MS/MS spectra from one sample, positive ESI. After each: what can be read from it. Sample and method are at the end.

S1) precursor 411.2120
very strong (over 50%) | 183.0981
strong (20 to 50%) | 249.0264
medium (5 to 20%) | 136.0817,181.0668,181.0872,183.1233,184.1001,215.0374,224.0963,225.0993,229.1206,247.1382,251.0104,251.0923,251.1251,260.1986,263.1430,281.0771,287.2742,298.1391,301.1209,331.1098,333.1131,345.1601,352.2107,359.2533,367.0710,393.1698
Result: Formula: undetermined. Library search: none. RT 1.5 min.

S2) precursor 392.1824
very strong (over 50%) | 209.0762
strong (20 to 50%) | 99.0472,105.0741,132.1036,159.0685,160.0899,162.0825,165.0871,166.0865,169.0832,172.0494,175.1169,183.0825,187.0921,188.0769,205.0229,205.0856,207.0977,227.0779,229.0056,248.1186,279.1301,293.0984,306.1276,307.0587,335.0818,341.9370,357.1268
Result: By mass alone: 132.1036 C6H14NO2+. Formula: undetermined. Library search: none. RT 2.4 min.

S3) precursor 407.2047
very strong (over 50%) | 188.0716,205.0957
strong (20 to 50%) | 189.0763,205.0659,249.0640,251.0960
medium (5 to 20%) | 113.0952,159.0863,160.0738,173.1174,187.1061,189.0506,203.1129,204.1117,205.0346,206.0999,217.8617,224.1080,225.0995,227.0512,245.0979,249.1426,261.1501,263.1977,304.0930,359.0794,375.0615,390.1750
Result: Mass differences fit C6H10O4 to 261.1501. Formula: undetermined. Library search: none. RT 1.3 min.

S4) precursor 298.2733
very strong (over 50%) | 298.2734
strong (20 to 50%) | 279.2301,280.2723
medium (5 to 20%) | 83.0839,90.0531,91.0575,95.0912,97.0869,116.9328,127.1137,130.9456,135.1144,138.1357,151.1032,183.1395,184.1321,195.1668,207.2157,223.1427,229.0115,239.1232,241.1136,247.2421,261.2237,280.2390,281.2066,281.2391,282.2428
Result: Best ion formula, uncertain: C18H36NO2+. RT 6.4 min.

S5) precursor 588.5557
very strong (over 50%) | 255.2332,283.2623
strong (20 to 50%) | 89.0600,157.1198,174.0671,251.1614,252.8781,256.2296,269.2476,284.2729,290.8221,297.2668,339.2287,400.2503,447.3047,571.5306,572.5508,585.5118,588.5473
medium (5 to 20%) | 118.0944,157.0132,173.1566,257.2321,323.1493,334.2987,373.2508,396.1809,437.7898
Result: Mass differences fit NH3 to 571.5306. Formula candidates: C35H74NO5+, score 0.60. The first would be C35H70O5 as [M+NH4]+. Assuming C35H74NO5+: main product ions: 571.5306 C35H71O5+, 334.2987 C18H40NO4+, 283.2623 C18H35O2+, 269.2476 C17H33O2+, 256.2296 C15H30NO2+, 255.2332 C16H31O2+. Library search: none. RT 9.3 min.

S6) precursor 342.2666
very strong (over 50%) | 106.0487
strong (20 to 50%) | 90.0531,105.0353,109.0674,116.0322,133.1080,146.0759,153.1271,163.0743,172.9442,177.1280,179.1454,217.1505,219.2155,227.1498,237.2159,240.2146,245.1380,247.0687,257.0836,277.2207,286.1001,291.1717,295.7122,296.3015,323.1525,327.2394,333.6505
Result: Best ion formula, uncertain: C19H36NO4+. A better scan would help confirm this. RT 5.6 min.

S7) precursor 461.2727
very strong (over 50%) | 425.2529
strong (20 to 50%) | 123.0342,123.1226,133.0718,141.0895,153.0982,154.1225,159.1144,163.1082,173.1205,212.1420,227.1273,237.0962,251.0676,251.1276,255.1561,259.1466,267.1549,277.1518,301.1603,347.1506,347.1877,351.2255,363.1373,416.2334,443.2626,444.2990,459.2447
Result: Mass differences fit H2O to 443.2626, 2 H2O to 425.2529. Formula: undetermined. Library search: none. RT 4.2 min.

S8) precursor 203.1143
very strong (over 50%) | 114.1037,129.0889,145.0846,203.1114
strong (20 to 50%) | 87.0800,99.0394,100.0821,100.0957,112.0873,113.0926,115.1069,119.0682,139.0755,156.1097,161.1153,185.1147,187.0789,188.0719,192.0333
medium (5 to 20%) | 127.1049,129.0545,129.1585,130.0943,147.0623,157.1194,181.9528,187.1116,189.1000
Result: Composition C7H15N4O3+; not identified further. A better scan would help confirm this. RT 1.5 min.
Annotated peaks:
  189.1000 C6H13N4O3+ (CH2 lost)
  114.1037 C5H12N3+ (C2H3NO3 lost)
  112.0873 C5H10N3+ (C2H5NO3 lost)
  87.0800 C5H11O+ (C2H4N4O2 lost)

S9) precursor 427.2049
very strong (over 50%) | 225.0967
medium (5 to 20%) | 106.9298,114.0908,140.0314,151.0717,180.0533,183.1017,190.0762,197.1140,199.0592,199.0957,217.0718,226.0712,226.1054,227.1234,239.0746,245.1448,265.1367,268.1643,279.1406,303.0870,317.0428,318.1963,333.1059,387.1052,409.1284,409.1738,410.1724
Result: Formula: undetermined. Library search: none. RT 1.5 min.

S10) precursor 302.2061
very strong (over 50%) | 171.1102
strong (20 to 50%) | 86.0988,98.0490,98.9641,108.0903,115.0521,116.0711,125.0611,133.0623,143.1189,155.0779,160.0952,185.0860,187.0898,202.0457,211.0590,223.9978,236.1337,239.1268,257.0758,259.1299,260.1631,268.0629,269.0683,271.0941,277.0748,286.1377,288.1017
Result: By mass alone: 116.0711 C5H10NO2+. Formula: undetermined. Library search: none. RT 2.3 min.

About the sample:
Organism: Homo sapiens
Instrument: maXis
This injection: time: Week 8; method: reverse phase C18, positive ESI, Maxis Impact II; clinical group: healthy; material: skin swab, upper back
Project: Lululemon clothes study
MassIVE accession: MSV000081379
